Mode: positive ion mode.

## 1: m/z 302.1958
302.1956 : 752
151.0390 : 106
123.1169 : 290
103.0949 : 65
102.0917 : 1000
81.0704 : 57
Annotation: Likely CC1(C)CC(OC(=O)CCC(=O)O)CC(C)(C)N1CCO (C15H27NO5, [M+H]+). Elutes at 57 s.
Assigned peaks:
- 81.0704 C6H9+
- 102.0917 C5H12NO+
- 123.1169 C9H15+
- 151.0390 C8H7O3+
- 302.1956 precursor
Chance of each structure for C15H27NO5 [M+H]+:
- 71% CC1(C)CC(OC(=O)CCC(=O)O)CC(C)(C)N1CCO
- 29% none of these

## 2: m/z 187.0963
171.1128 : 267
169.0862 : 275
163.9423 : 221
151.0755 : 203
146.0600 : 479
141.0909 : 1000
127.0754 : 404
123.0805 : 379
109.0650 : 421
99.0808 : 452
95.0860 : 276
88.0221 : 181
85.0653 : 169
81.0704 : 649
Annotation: C9H15O4+; most likely C9H14O4 as [M+H]+. No structure assigned. Elutes at 57 s.
Assigned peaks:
- 81.0704 C6H9+
- 85.0653 C5H9O+
- 95.0860 C7H11+ (C2H4O4 lost)
- 99.0808 C6H11O+ (C3H4O3 lost)
- 109.0650 C7H9O+ (C2H6O3 lost)
- 127.0754 C7H11O2+ (C2H4O2 lost)
- 141.0909 C8H13O2+ (CH2O2 lost)
- 151.0755 C9H11O2+ (2 H2O lost)
- 169.0862 C9H13O3+ (H2O lost)

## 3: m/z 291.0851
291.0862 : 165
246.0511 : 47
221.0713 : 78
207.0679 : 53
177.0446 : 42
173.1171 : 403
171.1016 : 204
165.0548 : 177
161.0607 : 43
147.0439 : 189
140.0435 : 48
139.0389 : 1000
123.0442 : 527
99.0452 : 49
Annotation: C15H15O6+; most likely C15H14O6 as [M+H]+. No structure assigned. A better scan would help confirm this. Elutes at 57 s.
Assigned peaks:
- 99.0452 C5H7O2+
- 123.0442 C7H7O2+
- 139.0389 C7H7O3+
- 147.0439 C9H7O2+
- 161.0607 C10H9O2+
- 165.0548 C9H9O3+
- 291.0862 precursor
Chance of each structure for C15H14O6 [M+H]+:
- 24% epicatechin, Oc1cc(O)c2c(c1)OC(c1ccc(O)c(O)c1)C(O)C2
- 3% 3`,4,4`,5,7-Pentahydroxyflavan, Oc1cc(O)c2c(c1)OC(c1ccc(O)c(O)c1)CC2O
- 3% 2-(2,3-dihydroxyphenyl)-3,4-dihydro-2H-chromene-3,5,7-triol, Oc1cc(O)c2c(c1)OC(c1cccc(O)c1O)C(O)C2
- 70% none of these

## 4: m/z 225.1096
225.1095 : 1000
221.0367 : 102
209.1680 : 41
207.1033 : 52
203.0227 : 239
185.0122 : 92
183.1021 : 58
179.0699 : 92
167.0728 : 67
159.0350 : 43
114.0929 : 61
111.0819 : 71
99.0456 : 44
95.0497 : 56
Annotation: C10H18NaO4+; most likely C10H18O4 as [M+Na]+. No structure assigned. Elutes at 58 s.

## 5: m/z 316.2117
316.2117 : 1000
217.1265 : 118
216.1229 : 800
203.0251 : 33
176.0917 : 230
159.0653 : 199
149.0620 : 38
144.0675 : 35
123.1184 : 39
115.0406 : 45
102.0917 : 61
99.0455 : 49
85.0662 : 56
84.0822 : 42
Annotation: Best ion formula, uncertain: C16H30NO5+. A better scan would help confirm this. Elutes at 59 s.
Assigned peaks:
- 102.0917 C5H12NO+
- 159.0653 C7H11O4+
- 176.0917 C7H14NO4+
- 216.1229 C10H18NO4+
- 316.2117 precursor
Chance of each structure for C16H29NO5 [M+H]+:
- 26% COC(=O)CCC(=O)OCCN1C(C)(C)CC(O)CC1(C)C
- 74% none of these

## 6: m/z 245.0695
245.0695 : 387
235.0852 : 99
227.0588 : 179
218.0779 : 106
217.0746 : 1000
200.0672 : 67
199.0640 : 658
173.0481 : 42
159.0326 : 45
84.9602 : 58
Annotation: Likely metal adduct ion. Elutes at 60 s.

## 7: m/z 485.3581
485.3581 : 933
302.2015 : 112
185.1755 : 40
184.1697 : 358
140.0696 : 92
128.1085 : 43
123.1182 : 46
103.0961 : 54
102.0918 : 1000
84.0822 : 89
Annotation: Tentatively CC1(C)CC(OC(=O)CCC(=O)OC2CC(C)(C)N(CCO)C(C)(C)C2)CC(C)(C)N1CCO (C26H48N2O6, [M+H]+). A better scan would help confirm this. Elutes at 60 s.
Assigned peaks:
- 102.0918 C5H12NO+
- 184.1697 C11H22NO+
- 485.3581 precursor
Chance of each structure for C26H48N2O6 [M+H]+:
- 67% CC1(C)CC(OC(=O)CCC(=O)OC2CC(C)(C)N(CCO)C(C)(C)C2)CC(C)(C)N1CCO
- 4% CCON1C(C)(C)CC(OC(=O)CCC(=O)OC2CC(C)(C)N(OCC)C(C)(C)C2)CC1(C)C
- 29% none of these

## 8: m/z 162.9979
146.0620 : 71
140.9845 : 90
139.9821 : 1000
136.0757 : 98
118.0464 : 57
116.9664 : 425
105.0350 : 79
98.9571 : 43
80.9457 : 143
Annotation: Likely inorganic or metal-containing ion. Elutes at 60 s.

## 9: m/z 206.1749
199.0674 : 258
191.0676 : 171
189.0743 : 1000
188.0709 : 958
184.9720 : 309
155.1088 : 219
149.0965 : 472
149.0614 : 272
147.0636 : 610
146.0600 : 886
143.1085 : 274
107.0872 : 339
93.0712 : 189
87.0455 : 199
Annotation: Best ion formula, uncertain: C10H24NO3+. Much of the strong signal is not assigned to this ion. Elutes at 60 s.

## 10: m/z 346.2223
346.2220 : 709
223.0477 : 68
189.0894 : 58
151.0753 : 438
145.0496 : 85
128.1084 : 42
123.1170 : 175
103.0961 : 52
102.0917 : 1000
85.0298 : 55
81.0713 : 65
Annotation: C17H32NO6+; most likely C17H31NO6 as [M+H]+. No structure assigned. A better scan would help confirm this. Elutes at 61 s.
Assigned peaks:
- 102.0917 C5H12NO+
- 123.1170 C9H15+
- 145.0496 C6H9O4+
- 151.0753 C9H11O2+
- 346.2220 precursor
Chance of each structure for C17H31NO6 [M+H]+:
- 14% CC1(C)CC(OC(=O)CCC(=O)OCCO)CC(C)(C)N1CCO (in silico)
- 5% CC1(C)CC(OCCOC(=O)CCC(=O)O)CC(C)(C)N1CCO (in silico)
- 81% none of these

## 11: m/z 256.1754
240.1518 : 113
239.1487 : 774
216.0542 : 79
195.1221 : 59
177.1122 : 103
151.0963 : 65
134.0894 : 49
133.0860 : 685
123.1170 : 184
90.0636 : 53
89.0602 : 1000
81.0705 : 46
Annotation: Likely pentaethylene glycol, OCCOCCOCCOCCOCCO (C10H22O6, [M+NH4]+). Likely class: Organooxygen compounds. Elutes at 61 s.
Assigned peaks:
- 81.0705 C6H9+
- 89.0602 C4H9O2+ (piece *CCOCCO)
- 123.1170 C9H15+
- 151.0963 C6H15O4+ (piece *OCCOCCOCCO)
- 177.1122 C8H17O4+ (piece *CCOCCOCCOCCO)
- 195.1221 C8H19O5+ (piece *OCCOCCOCCOCCO)
- 239.1487 C10H23O6+ (NH3 lost)
Chance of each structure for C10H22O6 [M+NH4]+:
- 80% pentaethylene glycol, OCCOCCOCCOCCOCCO
- 20% none of these

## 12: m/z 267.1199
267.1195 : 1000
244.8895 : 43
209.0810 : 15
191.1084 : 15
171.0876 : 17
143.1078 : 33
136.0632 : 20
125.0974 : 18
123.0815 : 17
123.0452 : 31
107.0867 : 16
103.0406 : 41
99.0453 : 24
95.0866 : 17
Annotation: Best ion formula, uncertain: C12H20NaO5+. A better scan would help confirm this. Elutes at 62 s.

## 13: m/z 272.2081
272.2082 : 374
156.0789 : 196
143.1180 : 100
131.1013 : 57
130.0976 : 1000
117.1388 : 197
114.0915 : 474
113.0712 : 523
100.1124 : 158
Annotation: Fragments with one fitting formula: 143.1180 C7H15N2O+, 130.0976 C5H12N3O+, 117.1388 C6H17N2+, 113.0712 C5H9N2O+, 100.1124 C6H14N+. Formula candidates: C12H26N5O2+ 0.39. Elutes at 62 s.

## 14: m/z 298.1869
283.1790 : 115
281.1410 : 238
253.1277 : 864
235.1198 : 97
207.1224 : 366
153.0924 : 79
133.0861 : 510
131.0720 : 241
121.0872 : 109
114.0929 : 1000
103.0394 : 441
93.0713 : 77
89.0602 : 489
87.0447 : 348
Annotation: C12H28NO7+; most likely C12H24O7 as [M+NH4]+. No structure assigned. A better scan would help confirm this. Elutes at 63 s.
Assigned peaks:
- 87.0447 C4H7O2+
- 89.0602 C4H9O2+
- 103.0394 C4H7O3+
- 207.1224 C9H19O5+ (C3H9NO2 lost)
- 253.1277 C10H21O7+ (C2H7N lost)
Chance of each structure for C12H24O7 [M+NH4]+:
- 35% CCOC(=O)COCCOCCOCCOCCO
- 65% none of these

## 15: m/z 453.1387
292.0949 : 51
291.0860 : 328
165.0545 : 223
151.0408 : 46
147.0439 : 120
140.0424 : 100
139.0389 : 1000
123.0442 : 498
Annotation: [M+H]+ of C21H24O11; a weak lead is Catechin 7-O-glucopyranoside, OCC1OC(Oc2cc(O)c3c(c2)OC(c2ccc(O)c(O)c2)C(O)C3)C(O)C(O)C1O or something close to it. Likely class: Flavonoids. Elutes at 63 s.
Assigned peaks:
- 123.0442 C7H7O2+
- 139.0389 C7H7O3+
- 147.0439 C9H7O2+
- 165.0545 C9H9O3+
- 291.0860 C15H15O6+
Chance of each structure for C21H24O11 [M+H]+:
- 50% Catechin 7-O-glucopyranoside, OCC1OC(Oc2cc(O)c3c(c2)OC(c2ccc(O)c(O)c2)C(O)C3)C(O)C(O)C1O
- 17% Catechin-5-O-glucoside, OCC1OC(Oc2cc(O)cc3c2CC(O)C(c2ccc(O)c(O)c2)O3)C(O)C(O)C1O
- 7% Catechin 4'-O-glucopyranoside, OCC1OC(Oc2ccc(C3Oc4cc(O)cc(O)c4CC3O)cc2O)C(O)C(O)C1O
- 5% Catechin 3'-glucoside, OCC1OC(Oc2cc(C3Oc4cc(O)cc(O)c4CC3O)ccc2O)C(O)C(O)C1O
- 21% none of these

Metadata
Sample origin: Homo sapiens
Mass spectrometer: Q Exactive
Preparation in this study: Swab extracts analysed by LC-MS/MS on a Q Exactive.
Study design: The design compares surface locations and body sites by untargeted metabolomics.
Material: skin swab
Area: right
Study: MS Human habitat Group 3
Tags: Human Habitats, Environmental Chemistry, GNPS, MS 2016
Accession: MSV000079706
